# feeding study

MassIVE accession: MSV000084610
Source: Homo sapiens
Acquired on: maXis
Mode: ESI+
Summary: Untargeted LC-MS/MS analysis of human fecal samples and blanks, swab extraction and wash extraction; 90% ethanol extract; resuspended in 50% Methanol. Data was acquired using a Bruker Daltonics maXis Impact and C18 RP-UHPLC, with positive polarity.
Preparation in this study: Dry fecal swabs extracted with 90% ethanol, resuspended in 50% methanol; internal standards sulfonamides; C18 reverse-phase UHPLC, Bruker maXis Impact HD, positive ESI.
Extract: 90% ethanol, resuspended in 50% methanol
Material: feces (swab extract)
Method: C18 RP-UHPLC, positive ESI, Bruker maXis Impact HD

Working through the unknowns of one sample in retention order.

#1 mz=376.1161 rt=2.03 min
[151.031,100] C9H8Cl+
[358.105,82] C16H21ClNO6+
[208.052,77] C11H11ClNO+
[153.029,33]
[360.101,32]
[340.093,32]
[196.051,31] C10H11ClNO+
[238.064,26] C12H13ClNO2+
[179.026,26] C10H8ClO+
[97.028,22] C5H5O2+
[210.050,22]
[144.058,20] C7H11ClN+
[226.064,19]
[209.057,18]
[304.073,17] C16H15ClNO3+
[292.074,15] C15H15ClNO3+
[198.050,13]
[163.030,13]
[359.106,11]
[181.023,11]
[322.080,11] C13H19ClO7+•
[125.015,11] C7H6Cl+
[197.039,9]
[214.060,9]
[155.025,8]
[109.029,8] C6H5O2+
[262.060,8]
[152.034,7]
[199.034,7]
[240.061,7]
[274.065,7]
[180.057,6] C10H11ClN+
[206.036,6]
[116.064,6]
[342.093,6]
[180.031,6]
Annotation?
Likely formula C16H22ClNO7 ([M+H]+, ion C16H23ClNO7+).

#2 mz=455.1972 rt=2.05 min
[145.043,100] C5H9N2OS+
[125.005,52] C6H5OS+
[284.144,47] C13H22N3O2S+
[254.097,29] C11H16N3O2S+
[176.049,29]
[239.086,26]
[315.149,25] C13H23N4O3S+
[348.134,21] C14H24N2O6S+•
[138.090,19] C6H10N4+•
[124.075,18] C7H10NO+
[267.119,18] C18H19S+
[110.096,16] C7H12N+
[179.082,16] C9H11N2O2+
[210.106,16] C10H16N3S+
[170.064,16] C8H12NOS+
[304.152,14] C12H22N3O6+
[117.048,13] C4H9N2S+
[167.064,12] C8H11N2S+
[256.145,12] C15H18N3O+
[113.071,12] C5H9N2O+
[214.066,11]
[135.091,11]
[222.124,11] C11H16N3O2+
[153.038,10]
[198.048,10]
[211.086,10]
[179.031,9] C4H7N2O6+
[333.148,9] C14H25N2O5S+
[274.104,8] C10H16N3O6+
[272.108,8] C19H14NO+
[224.108,8]
[157.043,8] C6H9N2OS+
[208.110,8]
[196.049,7]
[270.087,7]
[215.120,7] C10H19N2OS+
Identity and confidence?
Ion formula probably C20H31N4O6S+.

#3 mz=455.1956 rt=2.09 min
[145.043,100] C5H9N2OS+
[125.006,58] C6H5OS+
[254.096,43] C11H16N3O2S+
[284.141,42]
[124.076,40] C7H10NO+
[239.084,31] C11H15N2O2S+
[138.091,29] C8H12NO+
[176.047,20] C10H8O3+•
[153.037,19] C8H9OS+
[315.144,15] C16H19N4O3+
[146.047,13]
[211.092,13] C6H15N2O6+
[110.096,13] C7H12N+
[179.082,13] C9H11N2O2+
[117.048,12] C4H9N2S+
[167.064,12] C8H11N2S+
[135.092,11] C8H11N2+
[348.139,11]
[267.120,11] C18H19S+
[304.144,11] C19H18N3O+
[113.069,11]
[300.063,10]
[222.121,9]
[130.055,9]
[256.148,8] C12H22N3OS+
[210.106,8] C10H16N3S+
[151.034,7]
[123.042,7]
[170.063,7] C8H12NOS+
[270.094,7]
[255.096,7]
[240.092,7]
[196.109,7] C9H14N3O2+
[144.074,6]
[333.139,6]
[147.039,6]
Best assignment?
Ion formula probably C20H31N4O6S+.

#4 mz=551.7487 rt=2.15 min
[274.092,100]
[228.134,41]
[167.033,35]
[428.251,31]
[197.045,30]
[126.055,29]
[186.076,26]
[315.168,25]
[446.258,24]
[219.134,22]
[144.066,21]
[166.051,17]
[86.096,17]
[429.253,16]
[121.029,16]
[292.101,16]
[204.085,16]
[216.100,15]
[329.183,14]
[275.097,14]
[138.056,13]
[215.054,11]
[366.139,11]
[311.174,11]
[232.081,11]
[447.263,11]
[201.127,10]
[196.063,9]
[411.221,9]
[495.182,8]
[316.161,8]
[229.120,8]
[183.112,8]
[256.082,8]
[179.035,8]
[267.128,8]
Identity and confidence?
Low-mass fragments fit 144.066 C6H10NO3+, 126.055 C6H8NO2+, 86.096 C5H12N+. Commonly read as 86.096 (leucine or isoleucine immonium), though other structures fit. Formula: undetermined. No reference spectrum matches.

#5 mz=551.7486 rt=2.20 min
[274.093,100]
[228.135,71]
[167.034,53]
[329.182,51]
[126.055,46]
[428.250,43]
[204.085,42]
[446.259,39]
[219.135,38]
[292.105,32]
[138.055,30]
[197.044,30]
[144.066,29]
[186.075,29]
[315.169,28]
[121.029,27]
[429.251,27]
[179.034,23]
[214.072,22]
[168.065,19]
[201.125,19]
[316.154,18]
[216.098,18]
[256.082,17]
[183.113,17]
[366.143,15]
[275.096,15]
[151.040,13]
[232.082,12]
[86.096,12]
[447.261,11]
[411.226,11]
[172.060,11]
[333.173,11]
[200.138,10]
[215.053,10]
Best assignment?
Low-mass fragments fit 144.066 C6H10NO3+, 126.055 C6H8NO2+, 86.096 C5H12N+. Formula: undetermined. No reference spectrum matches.

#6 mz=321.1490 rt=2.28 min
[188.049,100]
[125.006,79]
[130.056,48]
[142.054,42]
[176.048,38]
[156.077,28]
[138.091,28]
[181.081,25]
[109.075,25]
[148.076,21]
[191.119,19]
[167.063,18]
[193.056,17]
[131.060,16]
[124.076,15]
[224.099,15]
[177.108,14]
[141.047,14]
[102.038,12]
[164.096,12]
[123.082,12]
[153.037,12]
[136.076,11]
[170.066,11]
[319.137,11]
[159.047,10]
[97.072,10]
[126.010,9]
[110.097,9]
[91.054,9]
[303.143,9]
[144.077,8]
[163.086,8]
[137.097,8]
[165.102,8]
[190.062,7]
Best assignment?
Low-mass fragments fit 165.102 C9H13N2O+, 138.091 C8H12NO+, 137.097 C9H13O+, 136.076 C8H10NO+, 124.076 C7H10NO+, 91.054 C7H7+. Formula: undetermined. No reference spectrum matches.

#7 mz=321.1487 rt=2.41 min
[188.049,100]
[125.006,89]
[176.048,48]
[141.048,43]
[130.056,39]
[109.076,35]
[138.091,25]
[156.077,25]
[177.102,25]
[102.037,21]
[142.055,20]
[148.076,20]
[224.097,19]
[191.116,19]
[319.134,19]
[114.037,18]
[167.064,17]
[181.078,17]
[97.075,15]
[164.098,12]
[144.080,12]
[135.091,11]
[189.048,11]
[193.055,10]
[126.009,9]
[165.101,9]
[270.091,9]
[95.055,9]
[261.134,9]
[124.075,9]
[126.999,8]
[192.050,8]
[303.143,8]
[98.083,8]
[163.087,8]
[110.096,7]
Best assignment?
Low-mass fragments fit 138.091 C8H12NO+, 135.091 C8H11N2+, 109.076 C6H9N2+, 97.075 C5H9N2+. Formula: undetermined. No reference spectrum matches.

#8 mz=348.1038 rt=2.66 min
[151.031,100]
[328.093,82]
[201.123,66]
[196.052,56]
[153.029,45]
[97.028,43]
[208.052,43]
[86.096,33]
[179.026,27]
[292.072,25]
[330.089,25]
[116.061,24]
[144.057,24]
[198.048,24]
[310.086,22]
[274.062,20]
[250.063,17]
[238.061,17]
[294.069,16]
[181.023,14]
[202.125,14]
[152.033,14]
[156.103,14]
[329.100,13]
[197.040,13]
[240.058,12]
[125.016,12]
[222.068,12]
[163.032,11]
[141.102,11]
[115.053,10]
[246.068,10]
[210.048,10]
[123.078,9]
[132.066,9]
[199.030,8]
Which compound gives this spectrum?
Low-mass fragments fit 153.029 C6H5N2O3+, 132.066 C5H10NO3+, 86.096 C5H12N+. Commonly read as 86.096 (leucine or isoleucine immonium), though other structures fit. Formula: undetermined. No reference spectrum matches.

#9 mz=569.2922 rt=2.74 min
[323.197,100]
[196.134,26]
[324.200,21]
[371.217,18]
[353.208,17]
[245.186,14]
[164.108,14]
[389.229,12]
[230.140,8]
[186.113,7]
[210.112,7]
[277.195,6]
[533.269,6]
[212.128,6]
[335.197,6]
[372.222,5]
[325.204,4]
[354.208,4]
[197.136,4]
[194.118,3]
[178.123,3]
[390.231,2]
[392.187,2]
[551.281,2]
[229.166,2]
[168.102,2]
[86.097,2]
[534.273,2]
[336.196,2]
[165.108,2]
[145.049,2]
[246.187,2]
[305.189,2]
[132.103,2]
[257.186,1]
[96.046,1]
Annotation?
Losses from the precursor: C6H12O6 to 389.229, C12H20O10 to 245.186. Low-mass fragments fit 164.108 C10H14NO+. Formula: undetermined. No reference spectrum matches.

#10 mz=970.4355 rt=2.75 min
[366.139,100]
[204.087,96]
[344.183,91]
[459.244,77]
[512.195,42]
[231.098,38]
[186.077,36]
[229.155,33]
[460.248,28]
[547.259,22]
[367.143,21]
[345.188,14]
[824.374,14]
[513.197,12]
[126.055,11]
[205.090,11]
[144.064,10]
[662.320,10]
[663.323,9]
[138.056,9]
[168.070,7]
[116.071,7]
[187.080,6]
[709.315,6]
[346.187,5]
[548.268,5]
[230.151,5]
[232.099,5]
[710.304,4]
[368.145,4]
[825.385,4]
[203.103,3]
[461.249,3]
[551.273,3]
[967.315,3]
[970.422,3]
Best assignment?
Low-mass fragments fit 126.055 C6H8NO2+, 116.071 C5H10NO2+. Formula: undetermined. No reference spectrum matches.

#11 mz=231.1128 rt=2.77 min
[162.092,100] C10H12NO+
[189.103,100]
[160.075,67] C10H10NO+
[147.068,58] C9H9NO+•
[174.080,57]
[172.076,55] C11H10NO+
[158.083,22] C10H10N2+•
[173.075,20]
[188.094,16] C11H12N2O+•
[157.076,13] C10H9N2+
[145.075,12]
[146.062,12]
[146.085,12]
[148.077,9]
[143.072,9]
[131.074,8]
[157.052,7]
[190.105,7]
[123.084,7]
[116.051,7]
[163.092,6]
[109.064,6] C7H9O+
[97.066,6]
[115.007,6]
[193.040,6]
[95.050,6] C6H7O+
[129.059,5]
[132.045,5] C8H6NO+
[143.026,5]
Which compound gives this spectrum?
[M+H]+ of C13H14N2O2; best candidate, uncertain: Tetrahydroharman-3-carboxylic acid, CC1NC(C(=O)O)Cc2c1[nH]c1ccccc21. A better scan would help confirm this.
Possible structures for C13H14N2O2 [M+H]+ (probability): Tetrahydroharman-3-carboxylic acid, CC1NC(C(=O)O)Cc2c1[nH]c1ccccc21 (0.68); CC1c2c([nH]c3ccccc23)CNC1C(=O)O (0.03); other (0.29)

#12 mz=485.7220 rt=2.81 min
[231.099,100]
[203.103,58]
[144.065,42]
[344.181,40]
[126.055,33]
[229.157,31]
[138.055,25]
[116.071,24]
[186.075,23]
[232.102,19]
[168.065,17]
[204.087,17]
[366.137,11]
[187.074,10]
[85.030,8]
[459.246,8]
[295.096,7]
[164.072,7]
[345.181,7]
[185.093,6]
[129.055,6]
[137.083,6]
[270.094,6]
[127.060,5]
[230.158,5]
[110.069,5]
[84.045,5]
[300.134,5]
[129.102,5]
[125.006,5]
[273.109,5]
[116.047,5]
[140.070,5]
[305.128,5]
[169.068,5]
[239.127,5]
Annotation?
Low-mass fragments fit 144.065 C6H10NO3+, 138.055 C7H8NO2+, 129.055 C6H9O3+, 126.055 C6H8NO2+, 84.045 C4H6NO+. Formula: undetermined. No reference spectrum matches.

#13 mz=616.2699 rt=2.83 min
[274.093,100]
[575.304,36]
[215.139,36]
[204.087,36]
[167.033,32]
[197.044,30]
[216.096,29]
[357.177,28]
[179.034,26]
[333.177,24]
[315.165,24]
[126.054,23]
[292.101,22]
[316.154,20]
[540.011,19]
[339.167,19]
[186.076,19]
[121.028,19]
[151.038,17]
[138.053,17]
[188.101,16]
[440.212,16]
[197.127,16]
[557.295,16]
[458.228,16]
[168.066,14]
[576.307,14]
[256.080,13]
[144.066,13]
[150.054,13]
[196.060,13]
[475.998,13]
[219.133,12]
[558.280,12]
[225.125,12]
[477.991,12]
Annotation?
Low-mass fragments fit 168.066 C8H10NO3+, 144.066 C6H10NO3+. Formula: undetermined. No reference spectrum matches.

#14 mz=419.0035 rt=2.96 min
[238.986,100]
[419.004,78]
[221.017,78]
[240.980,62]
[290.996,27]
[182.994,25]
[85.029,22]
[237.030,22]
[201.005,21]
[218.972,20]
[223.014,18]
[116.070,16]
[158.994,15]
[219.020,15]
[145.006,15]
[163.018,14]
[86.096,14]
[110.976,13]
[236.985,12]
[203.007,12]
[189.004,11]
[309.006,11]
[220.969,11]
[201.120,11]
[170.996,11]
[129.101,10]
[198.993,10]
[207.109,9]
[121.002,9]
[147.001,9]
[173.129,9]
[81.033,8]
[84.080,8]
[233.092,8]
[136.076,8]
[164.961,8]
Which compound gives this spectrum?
Low-mass fragments fit 136.076 C8H10NO+, 116.070 C5H10NO2+, 86.096 C5H12N+, 85.029 C4H5O2+, 81.033 C5H5O+. Formula: undetermined. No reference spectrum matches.

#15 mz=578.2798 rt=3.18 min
[578.281,100] C25H41N5NaO9+ precursor
[481.227,16]
[187.108,10] C8H15N2O3+
[534.255,9]
[334.177,8]
[338.169,8] C14H25N3NaO5+
[215.103,7] C9H15N2O4+
[437.198,5]
[344.141,5]
[176.049,4]
[560.272,4] C25H39N5NaO8+
[138.054,4] C7H8NO2+
[482.227,4]
[535.266,4]
[366.162,3]
[438.206,2]
[294.139,2] C7H21N5NaO6+
[335.177,2]
[516.249,2]
[315.152,2]
[116.071,2] C5H10NO2+
[239.100,2] C9H16N2NaO4+
[463.215,2] C20H32N4NaO7+
[217.080,2] C6H14N2NaO5+
[269.111,2]
[233.146,2]
[215.140,2]
[110.077,2]
[327.130,2] C13H19N4O6+
[229.114,2] C5H17N4O6+
[243.131,2]
[189.085,2] C5H14N2NaO4+
[235.101,2] C5H16N4NaO5+
[201.124,2] C9H17N2O3+
[321.131,2]
[250.111,2]
Which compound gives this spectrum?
Likely formula C25H41N5O9 ([M+Na]+, ion C25H41N5NaO9+). This ion alone may not settle the call.

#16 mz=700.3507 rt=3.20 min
[230.114,100] C9H16N3O4+
[259.093,56]
[372.177,37]
[471.245,12]
[231.115,10]
[354.165,9]
[231.104,8]
[373.180,8]
[213.087,7] C9H13N2O4+
[329.181,7]
[241.081,6] C10H13N2O5+
[86.097,6] C5H12N+
[260.097,6]
[326.171,5]
[700.348,3] C30H50N7O12+ precursor
[204.088,3]
[186.077,3]
[472.247,3]
[133.061,3]
[443.249,2]
[185.165,2]
[126.054,2]
[355.168,2]
[144.065,2]
[70.066,2]
[138.055,2]
[232.111,2]
[330.186,1]
[425.235,1]
[344.181,1]
[243.134,1]
[213.161,1]
[370.194,1]
[374.180,1]
[197.128,1]
[261.099,1]
Best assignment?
Tentatively CCC(C)C(NC(=O)C(CCC(=O)O)NC(=O)C(N)CCC(=O)O)C(=O)NC(C(=O)N1CCCC1C(=O)NC(CC(N)=O)C(=O)O)C(C)C or a related isomer (C30H49N7O12, [M+H]+).
Possible structures for C30H49N7O12 [M+H]+ (probability): CCC(C)C(NC(=O)C(CCC(=O)O)NC(=O)C(N)CCC(=O)O)C(=O)NC(C(=O)N1CCCC1C(=O)NC(CC(N)=O)C(=O)O)C(C)C (0.33); other (0.67)
